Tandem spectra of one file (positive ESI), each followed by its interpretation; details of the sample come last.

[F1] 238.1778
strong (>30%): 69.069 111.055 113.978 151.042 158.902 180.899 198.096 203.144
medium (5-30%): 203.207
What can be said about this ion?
Ion formula C12H25NNaO2+; adduct and structure open. This ion alone may not settle the call. Much of the strong signal is not assigned to this ion. Retention time: 891 s.

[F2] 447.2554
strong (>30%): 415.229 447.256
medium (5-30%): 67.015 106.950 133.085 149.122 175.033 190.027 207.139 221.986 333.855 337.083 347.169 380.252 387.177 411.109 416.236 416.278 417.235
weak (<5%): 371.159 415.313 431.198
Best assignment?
Mass differences fit CH4O to 415.229. Formula: undetermined. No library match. Retention time: 896 s.

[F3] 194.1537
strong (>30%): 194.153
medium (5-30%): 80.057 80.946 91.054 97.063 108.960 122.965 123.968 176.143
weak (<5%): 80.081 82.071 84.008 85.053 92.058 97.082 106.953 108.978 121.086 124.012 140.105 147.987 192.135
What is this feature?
Likely formula C12H19NO ([M+H]+, ion C12H20NO+). Retention time: 896 s.

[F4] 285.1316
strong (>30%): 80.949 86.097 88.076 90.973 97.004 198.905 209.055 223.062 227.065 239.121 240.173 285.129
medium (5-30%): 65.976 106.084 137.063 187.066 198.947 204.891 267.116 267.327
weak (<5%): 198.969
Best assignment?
Small ions: 88.076 C4H10NO+, 86.097 C5H12N+. Formula: undetermined. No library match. Retention time: 888 s.

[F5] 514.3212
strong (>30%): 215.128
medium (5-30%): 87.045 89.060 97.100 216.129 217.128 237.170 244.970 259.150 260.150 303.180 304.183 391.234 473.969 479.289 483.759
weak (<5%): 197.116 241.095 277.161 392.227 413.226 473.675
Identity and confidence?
Tentative composition C23H48NO11+. A better scan would help confirm this. Retention time: 899 s.
Chance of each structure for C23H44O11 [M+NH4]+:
  O=C(O)CCCCCCCC(=O)OCCOCCOCCOCCOCCOCCOCCO (in silico) (0.10)
  O=C(CCCCCCCC(=O)OCCOCCOCCOCCO)OCCOCCOCCO (in silico) (0.04)
  not listed (0.86)
Assigned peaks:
  87.045: C4H7O2+
  89.060: C4H9O2+
  97.100: C7H13+
  197.116: C11H17O3+
  215.128: C11H19O4+
  237.170: C11H25O5+
  260.150: C12H22NO5+

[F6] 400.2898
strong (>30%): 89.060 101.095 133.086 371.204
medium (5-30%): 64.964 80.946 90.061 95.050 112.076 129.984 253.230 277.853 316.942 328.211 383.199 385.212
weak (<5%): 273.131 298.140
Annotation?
Likely formula C18H38O8 ([M+NH4]+, ion C18H42NO8+). A better scan would help confirm this. Retention time: 888 s.
Chance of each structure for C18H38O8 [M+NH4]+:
  CCCCOCCOCCOCCOCCOCCOCCOCCO (0.24)
  not listed (0.76)
Assigned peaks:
  89.060: C4H9O2+
  133.086: C6H13O3+

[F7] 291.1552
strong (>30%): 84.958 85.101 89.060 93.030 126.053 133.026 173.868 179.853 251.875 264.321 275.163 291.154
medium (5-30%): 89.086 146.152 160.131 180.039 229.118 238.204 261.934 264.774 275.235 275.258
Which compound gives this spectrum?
Small ions: 89.060 C4H9O2+, 85.101 C6H13+. Formula: undetermined. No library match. Retention time: 894 s.

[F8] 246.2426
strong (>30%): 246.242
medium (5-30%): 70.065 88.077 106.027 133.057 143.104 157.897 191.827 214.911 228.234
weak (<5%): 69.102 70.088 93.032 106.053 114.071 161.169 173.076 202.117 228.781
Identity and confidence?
Ion formula C14H32NO2+; adduct and structure open. Retention time: 899 s.

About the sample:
Organism: Homo sapiens
Acquired on: 6540 Q-TOF LC/MS
Preparation in this study: Intracellular metabolites extracted with cold acetonitrile/water and methanol:ACN:water; HSS T3 C18 reversed-phase UPLC, Agilent 6540 Q-TOF, positive mode, data-dependent MS/MS.
Sample: treatment: IL-12/IL-18 plus anti-CD3/CD28; time: 16 h; material: MAIT cells (CD161+ TCR Va7.2+), intracellular extract
Study: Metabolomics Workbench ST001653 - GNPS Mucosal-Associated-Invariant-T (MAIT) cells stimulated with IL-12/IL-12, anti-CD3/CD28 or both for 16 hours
